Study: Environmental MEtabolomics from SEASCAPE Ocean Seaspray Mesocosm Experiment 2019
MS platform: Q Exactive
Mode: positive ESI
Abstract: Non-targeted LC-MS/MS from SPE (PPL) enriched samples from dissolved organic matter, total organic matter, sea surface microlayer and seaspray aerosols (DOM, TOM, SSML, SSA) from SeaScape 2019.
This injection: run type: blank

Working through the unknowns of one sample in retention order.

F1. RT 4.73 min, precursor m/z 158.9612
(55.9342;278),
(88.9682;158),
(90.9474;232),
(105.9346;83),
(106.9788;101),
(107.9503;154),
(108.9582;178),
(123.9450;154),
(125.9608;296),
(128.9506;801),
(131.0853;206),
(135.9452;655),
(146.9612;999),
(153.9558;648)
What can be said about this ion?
Reads as inorganic or metal-containing ion.

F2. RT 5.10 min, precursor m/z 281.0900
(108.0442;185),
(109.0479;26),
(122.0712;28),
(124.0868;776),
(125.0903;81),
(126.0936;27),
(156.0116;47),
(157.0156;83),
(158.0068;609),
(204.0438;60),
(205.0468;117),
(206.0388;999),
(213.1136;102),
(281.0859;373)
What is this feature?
Low-mass fragments fit 124.0868 C6H10N3+, 108.0442 C6H6NO+.

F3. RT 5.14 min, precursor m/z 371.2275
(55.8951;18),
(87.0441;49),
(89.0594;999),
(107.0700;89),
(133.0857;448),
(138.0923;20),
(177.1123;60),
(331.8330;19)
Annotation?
Likely Octaethylene glycol, OCCOCCOCCOCCOCCOCCOCCOCCO (C16H34O9, [M+H]+). Class: Organooxygen compounds.
Structure candidates for C16H34O9 [M+H]+, most likely first: Octaethylene glycol, OCCOCCOCCOCCOCCOCCOCCOCCO: 0.78; something else: 0.22

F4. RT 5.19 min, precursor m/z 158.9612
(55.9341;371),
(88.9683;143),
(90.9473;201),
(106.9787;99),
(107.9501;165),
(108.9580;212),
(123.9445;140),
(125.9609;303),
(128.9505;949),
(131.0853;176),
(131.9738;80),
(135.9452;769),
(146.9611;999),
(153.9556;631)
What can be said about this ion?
Reads as inorganic or metal-containing ion.

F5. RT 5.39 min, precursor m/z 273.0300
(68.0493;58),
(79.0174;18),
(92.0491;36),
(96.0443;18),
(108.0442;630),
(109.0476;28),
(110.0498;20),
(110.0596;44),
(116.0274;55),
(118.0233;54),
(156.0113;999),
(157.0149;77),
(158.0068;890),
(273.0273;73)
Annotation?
Low-mass fragments fit 108.0442 C6H6NO+, 68.0493 C4H6N+.

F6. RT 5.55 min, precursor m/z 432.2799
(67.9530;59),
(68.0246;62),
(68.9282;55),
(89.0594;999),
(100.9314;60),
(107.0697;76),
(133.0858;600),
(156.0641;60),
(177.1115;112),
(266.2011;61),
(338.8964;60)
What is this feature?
Likely Nonaethylene glycol, OCCOCCOCCOCCOCCOCCOCCOCCOCCO (C18H38O10, [M+NH4]+). Class: Organooxygen compounds.
Structure candidates for C18H38O10 [M+NH4]+, most likely first: Nonaethylene glycol, OCCOCCOCCOCCOCCOCCOCCOCCOCCO: 0.84; something else: 0.16

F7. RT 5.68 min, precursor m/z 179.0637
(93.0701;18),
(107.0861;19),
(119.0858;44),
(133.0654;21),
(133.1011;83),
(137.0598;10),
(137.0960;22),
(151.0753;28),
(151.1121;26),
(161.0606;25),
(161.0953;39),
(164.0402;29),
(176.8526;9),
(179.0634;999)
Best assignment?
Low-mass fragments fit 119.0858 C9H11+, 93.0701 C7H9+.

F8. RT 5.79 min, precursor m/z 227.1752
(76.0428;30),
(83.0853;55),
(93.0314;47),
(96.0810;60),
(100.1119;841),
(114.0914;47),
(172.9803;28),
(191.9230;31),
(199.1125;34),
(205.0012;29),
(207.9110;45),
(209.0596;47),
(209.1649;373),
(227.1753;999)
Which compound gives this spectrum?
Neutral losses: H2O to 209.1649. Ion C12H23N2O2+, likely [M+H]+ of C12H22N2O2; structure open.
Structure candidates for C12H22N2O2 [M+H]+, most likely first: 1,8-diazacyclotetradecane-2,7-dione, O=C1CCCCC(=O)NCCCCCCN1: 0.37; something else: 0.63

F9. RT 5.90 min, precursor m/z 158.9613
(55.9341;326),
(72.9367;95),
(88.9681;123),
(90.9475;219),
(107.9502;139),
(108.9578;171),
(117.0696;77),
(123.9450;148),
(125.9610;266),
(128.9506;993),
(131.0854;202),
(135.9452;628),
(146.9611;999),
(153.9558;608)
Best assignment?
Reads as inorganic or metal-containing ion.

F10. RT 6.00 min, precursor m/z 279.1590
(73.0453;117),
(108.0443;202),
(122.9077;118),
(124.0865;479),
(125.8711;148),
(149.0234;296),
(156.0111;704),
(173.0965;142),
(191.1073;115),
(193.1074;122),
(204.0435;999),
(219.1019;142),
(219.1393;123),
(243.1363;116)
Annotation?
Best ion formula, uncertain: C16H23O4+. A better scan would help confirm this.

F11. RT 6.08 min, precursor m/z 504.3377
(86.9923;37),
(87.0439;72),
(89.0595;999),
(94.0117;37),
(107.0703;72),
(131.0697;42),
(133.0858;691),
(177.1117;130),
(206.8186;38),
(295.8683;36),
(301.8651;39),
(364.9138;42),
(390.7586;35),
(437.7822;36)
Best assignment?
Tentatively CCOCCOCCOCCOCCOCCOCCOCCOCCOCCOCCO (C22H46O11, [M+NH4]+). Class: Organooxygen compounds.
Structure candidates for C22H46O11 [M+NH4]+, most likely first: CCOCCOCCOCCOCCOCCOCCOCCOCCOCCOCCO: 0.62; OCCOCCOCCOCCOCCCCOCCOCCOCCOCCOCCO: 0.03; something else: 0.35

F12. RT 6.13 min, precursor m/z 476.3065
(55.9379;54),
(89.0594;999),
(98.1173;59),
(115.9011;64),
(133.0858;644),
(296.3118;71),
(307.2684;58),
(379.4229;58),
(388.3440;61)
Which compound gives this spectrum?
Likely decaethylene glycol, OCCOCCOCCOCCOCCOCCOCCOCCOCCOCCO (C20H42O11, [M+NH4]+). Class: Organooxygen compounds.
Structure candidates for C20H42O11 [M+NH4]+, most likely first: decaethylene glycol, OCCOCCOCCOCCOCCOCCOCCOCCOCCOCCO: 0.80; COC(COCCOCCOCCOCCOCCOCCOCCOCCO)OC: 0.04; something else: 0.16

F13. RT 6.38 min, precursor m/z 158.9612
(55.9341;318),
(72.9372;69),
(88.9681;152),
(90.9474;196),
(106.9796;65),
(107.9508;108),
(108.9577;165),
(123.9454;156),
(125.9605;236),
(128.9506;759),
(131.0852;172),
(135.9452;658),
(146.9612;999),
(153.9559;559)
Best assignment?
Reads as inorganic or metal-containing ion.

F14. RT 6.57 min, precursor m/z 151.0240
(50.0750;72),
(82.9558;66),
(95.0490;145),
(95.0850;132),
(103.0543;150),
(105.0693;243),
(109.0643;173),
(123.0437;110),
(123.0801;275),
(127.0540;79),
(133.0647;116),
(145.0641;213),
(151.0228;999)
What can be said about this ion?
Unknown.

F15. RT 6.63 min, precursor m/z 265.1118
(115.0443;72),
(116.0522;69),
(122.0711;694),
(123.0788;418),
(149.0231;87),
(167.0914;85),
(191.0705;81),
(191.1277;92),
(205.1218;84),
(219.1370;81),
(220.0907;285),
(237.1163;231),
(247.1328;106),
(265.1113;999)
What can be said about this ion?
Neutral losses: CO to 237.1163, CH3NO to 220.0907. Best ion formula, uncertain: C12H17N4OS+. A better scan would help confirm this.
